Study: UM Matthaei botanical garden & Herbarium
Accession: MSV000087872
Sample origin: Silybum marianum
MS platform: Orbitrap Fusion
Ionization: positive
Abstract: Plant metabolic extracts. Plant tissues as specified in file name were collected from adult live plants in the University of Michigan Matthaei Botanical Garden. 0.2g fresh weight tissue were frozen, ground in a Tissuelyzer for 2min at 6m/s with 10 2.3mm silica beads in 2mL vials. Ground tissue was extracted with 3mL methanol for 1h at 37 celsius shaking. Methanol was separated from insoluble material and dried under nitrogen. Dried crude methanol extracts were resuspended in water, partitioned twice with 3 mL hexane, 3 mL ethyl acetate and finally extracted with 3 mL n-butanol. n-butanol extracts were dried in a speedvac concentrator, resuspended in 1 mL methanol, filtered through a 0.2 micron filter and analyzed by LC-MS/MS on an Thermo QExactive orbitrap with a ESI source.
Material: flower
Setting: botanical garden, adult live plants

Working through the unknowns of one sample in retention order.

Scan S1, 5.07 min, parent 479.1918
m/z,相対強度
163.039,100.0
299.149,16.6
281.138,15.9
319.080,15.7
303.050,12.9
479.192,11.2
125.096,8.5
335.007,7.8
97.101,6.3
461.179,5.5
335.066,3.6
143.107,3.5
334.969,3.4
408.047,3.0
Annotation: Ion formula probably C24H31O10+. Another ion of the same compound would help confirm this. (p = 0.73)

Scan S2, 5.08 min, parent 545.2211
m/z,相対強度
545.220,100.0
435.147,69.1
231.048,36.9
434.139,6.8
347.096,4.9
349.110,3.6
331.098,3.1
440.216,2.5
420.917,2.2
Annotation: C23H38NaO13+; most likely C23H38O13 as [M+Na]+. No structure assigned. (p = 0.77).
Possible structures for C23H38O13 [M+Na]+ (probability): CC=CC=C(C)C(O)C(C)(C)C(=O)OC1C(CO)OC(OC2C(O)C(O)C(O)C(O)C2O)C(O)C1O 41%; something else 59%

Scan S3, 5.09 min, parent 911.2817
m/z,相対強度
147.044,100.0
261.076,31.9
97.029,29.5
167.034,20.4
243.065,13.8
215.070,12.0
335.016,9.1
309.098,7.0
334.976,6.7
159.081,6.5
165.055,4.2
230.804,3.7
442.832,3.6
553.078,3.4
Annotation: Ion formula probably C39H52NaO23+. Another ion of the same compound would help confirm this. (p = 0.65)

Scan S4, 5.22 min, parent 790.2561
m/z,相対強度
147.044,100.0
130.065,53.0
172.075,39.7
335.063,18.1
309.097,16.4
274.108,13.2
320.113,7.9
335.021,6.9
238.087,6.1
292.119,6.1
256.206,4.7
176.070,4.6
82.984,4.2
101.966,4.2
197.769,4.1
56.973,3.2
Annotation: Ion formula probably C37H44NO18+. Another ion of the same compound would help confirm this. (p = 0.62)

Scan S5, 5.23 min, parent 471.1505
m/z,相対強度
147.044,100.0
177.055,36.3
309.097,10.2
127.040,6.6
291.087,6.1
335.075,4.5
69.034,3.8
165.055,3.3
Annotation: Precursor loses C6H10O5 to 309.097, C12H20O10 to 147.044. [M+H-H2O]+ of C21H28O13; probably O=C(C=Cc1ccc(O)cc1)OCC1OC(O)C(OC2OC(CO)C(O)C(O)C2O)C(O)C1O or a near isomer. (p = 0.80)

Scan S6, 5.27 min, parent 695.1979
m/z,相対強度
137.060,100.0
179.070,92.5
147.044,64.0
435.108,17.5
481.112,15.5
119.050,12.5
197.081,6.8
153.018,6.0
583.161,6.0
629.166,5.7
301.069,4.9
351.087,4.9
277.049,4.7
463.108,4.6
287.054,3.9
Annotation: C35H35O15+; most likely C35H34O15 as [M+H]+. No structure assigned. A better scan would help confirm this. (p = 0.78).
Possible structures for C35H34O15 [M+H]+ (probability): O=C(C=Cc1ccccc1)OC1C(c2c(O)c(C3OCC(O)C(O)C3O)c(O)c3c(=O)cc(-c4ccc(O)cc4)oc23)OC(CO)C(O)C1O (in silico) 6%; O=C(C=Cc1ccccc1)OC1C(c2c(O)c(C3OCC(O)C(O)C3O)c3oc(-c4ccc(O)cc4)cc(=O)c3c2O)OC(CO)C(O)C1O (in silico) 5%; something else 89%

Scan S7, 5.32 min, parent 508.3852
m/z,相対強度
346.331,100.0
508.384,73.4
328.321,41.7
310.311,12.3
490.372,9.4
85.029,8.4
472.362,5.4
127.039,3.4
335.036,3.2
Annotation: Precursor loses C6H10O5 to 346.331, C6H12O6 to 328.321. Main product ions: 490.372 C26H52NO7+, 472.362 C26H50NO6+, 346.331 C20H44NO3+, 328.321 C20H42NO2+, 310.311 C20H40NO+, 85.029 C4H5O2+. A weak lead: HexSPB 20:0;O3, C26H53NO8, [M+H]+. (p = 0.83)

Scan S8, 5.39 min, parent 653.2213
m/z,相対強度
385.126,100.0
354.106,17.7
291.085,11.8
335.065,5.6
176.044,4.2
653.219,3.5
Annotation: Ion formula probably C32H38NaO13+. Another ion of the same compound would help confirm this. (p = 0.70)

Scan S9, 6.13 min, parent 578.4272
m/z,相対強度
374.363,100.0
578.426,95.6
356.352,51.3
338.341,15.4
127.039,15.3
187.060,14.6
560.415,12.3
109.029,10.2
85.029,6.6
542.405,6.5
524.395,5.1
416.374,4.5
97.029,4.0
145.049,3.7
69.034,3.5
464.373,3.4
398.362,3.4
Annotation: Precursor loses H2O to 560.415. Fragments with one fitting formula: 127.039 C6H7O3+, 109.029 C6H5O2+, 85.029 C4H5O2+. Candidate ion formulas, none certain: C30H60NO9+ (score 0.89, explains 100%). The first would be C30H59NO9 as [M+H]+. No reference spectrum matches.

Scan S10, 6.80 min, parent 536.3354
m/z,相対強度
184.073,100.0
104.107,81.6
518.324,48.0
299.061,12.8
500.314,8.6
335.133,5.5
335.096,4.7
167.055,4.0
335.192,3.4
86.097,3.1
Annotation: Precursor loses H2O to 518.324. Peaks explained: 518.324 C26H49NO7P+, 184.073 C5H15NO4P+, 104.107 C5H14NO+. A weak lead: LPC 18:2;O, C26H50NO8P, [M+H]+. (p = 0.92)

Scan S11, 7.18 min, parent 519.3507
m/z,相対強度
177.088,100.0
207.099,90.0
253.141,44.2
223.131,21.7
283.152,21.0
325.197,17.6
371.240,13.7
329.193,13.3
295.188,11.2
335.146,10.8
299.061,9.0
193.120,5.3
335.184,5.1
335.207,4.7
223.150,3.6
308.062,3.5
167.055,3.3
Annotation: Formula: undetermined. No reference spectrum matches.

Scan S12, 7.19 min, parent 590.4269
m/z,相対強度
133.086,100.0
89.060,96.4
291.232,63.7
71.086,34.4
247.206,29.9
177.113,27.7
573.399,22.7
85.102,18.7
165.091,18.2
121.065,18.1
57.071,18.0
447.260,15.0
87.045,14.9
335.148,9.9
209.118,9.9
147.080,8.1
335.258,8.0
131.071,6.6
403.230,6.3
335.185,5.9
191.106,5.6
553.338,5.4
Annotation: [M+NH4]+ of C31H56O9; a weak lead is CCCCCCCCCc1ccc(OCCOCCOCCOCCOCCOCCOCCOCCO)cc1 or something close to it. Class: Phenol ethers. (p = 0.52).
Possible structures for C31H56O9 [M+NH4]+ (probability): CCCCCCCCCc1ccc(OCCOCCOCCOCCOCCOCCOCCOCCO)cc1 30%; CCCCCCC(C)(C)c1ccc(OCCOCCOCCOCCOCCOCCOCCOCCO)cc1 20%; something else 50%

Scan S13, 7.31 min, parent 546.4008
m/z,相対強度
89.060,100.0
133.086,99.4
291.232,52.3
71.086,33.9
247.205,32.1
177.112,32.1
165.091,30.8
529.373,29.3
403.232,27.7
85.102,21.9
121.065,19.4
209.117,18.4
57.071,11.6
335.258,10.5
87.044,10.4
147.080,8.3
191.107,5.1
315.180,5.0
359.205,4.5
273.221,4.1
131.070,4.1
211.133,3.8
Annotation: Precursor loses NH3 to 529.373. [M+NH4]+ of C29H52O8; a weak lead is CCCCCCCCCc1ccc(OCCOCCOCCOCCOCCOCCOCCO)cc1 or something close to it. (p = 0.52).
Possible structures for C29H52O8 [M+NH4]+ (probability): CCCCCCCCCc1ccc(OCCOCCOCCOCCOCCOCCOCCO)cc1 22%; CCCCCCC(C)(C)c1ccc(OCCOCCOCCOCCOCCOCCOCCO)cc1 18%; something else 60%

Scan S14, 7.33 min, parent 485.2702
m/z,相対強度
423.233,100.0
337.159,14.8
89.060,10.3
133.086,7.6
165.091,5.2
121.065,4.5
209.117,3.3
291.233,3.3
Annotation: Fragments with one fitting formula: 133.086 C6H13O3+, 89.060 C4H9O2+. Candidate ion formulas, none certain: C20H41N2O11+ (score 0.43, explains 92%); C32H37O4+ (score 0.11, explains 88%). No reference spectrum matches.

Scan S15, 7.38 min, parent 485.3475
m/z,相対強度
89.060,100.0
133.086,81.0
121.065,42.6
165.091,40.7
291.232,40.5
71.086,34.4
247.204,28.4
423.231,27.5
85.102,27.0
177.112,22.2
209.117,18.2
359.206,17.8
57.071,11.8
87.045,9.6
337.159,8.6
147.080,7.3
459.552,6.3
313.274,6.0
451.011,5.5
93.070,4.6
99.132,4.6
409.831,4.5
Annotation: [M+H]+ of C27H48O7; a weak lead is CCCCCCCCCc1ccc(OCCOCCOCCOCCOCCOCCO)cc1 or something close to it. (p = 0.53).
Possible structures for C27H48O7 [M+H]+ (probability): CCCCCCCCCc1ccc(OCCOCCOCCOCCOCCOCCO)cc1 32%; CCCCCCC(C)(C)c1ccc(OCCOCCOCCOCCOCCOCCO)cc1 12%; CCC(C)CCC(CC)c1ccc(OCCOCCOCCOCCOCCOCCO)cc1 4%; something else 52%

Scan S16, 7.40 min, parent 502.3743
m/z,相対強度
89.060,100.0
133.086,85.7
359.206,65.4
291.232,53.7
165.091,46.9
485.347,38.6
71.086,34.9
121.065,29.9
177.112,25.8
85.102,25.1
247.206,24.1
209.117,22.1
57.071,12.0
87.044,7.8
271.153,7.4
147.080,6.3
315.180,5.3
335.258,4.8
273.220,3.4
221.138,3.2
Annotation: Precursor loses NH3 to 485.347. Fragment formulas: 359.206 C18H31O7+, 165.091 C10H13O2+. [M+NH4]+ of C27H48O7; a weak lead is CCCCCCCCCc1ccc(OCCOCCOCCOCCOCCOCCO)cc1 or something close to it. (p = 0.51).
Possible structures for C27H48O7 [M+NH4]+ (probability): CCCCCCC(C)(C)c1ccc(OCCOCCOCCOCCOCCOCCO)cc1 21%; CCCCCCCCCc1ccc(OCCOCCOCCOCCOCCOCCO)cc1 14%; something else 65%

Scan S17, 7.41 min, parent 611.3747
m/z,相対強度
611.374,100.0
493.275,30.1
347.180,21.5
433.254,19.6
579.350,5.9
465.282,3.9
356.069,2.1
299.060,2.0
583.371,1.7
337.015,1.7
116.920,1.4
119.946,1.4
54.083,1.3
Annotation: Precursor loses CH4O to 579.350. Ion formula probably C31H56NaO10+. Another ion of the same compound would help confirm this.

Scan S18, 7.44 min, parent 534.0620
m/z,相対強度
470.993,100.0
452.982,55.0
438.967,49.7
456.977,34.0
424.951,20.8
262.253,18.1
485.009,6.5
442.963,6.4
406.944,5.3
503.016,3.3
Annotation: Reads as inorganic or metal-containing ion. (p = 0.80)

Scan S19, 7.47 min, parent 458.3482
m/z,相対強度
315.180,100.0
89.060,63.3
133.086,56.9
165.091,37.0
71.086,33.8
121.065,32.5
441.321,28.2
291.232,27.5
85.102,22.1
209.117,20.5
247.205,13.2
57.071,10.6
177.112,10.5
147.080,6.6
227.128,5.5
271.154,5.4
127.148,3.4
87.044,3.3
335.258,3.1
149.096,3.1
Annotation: Precursor loses NH3 to 441.321. [M+NH4]+ of C25H44O6; a weak lead is CCCCCCCCCc1ccc(OCCOCCOCCOCCOCCO)cc1 or something close to it. Class: Benzene and substituted derivatives. (p = 0.51).
Possible structures for C25H44O6 [M+NH4]+ (probability): CCCCCCC(C)(C)c1ccc(OCCOCCOCCOCCOCCO)cc1 28%; CCCCCCCCCc1ccc(OCCOCCOCCOCCOCCO)cc1 14%; something else 58%

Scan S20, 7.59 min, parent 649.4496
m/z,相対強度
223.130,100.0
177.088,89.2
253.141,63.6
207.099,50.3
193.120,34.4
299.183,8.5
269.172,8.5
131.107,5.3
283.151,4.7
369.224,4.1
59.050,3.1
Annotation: C32H66NaO11+; most likely C32H66O11 as [M+Na]+. No structure assigned. Another ion of the same compound would help confirm this. (p = 0.70)

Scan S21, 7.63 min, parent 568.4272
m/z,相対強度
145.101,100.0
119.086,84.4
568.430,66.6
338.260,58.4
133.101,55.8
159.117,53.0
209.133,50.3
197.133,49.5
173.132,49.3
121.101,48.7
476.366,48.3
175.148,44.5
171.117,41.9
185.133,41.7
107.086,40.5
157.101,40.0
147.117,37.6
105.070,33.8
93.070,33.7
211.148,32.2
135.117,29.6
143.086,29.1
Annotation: Fragments with one fitting formula: 145.101 C11H13+, 133.101 C10H13+, 119.086 C9H11+. Candidate ion formulas, none certain: C36H59NO2P+ (score 0.12, explains 100%). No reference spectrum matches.

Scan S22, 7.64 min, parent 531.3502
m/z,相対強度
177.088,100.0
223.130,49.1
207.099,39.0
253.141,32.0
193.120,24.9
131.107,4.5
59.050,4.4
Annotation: Candidate ion formulas, none certain: C26H52NaO9+ (score 0.24, explains 100%). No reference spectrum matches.
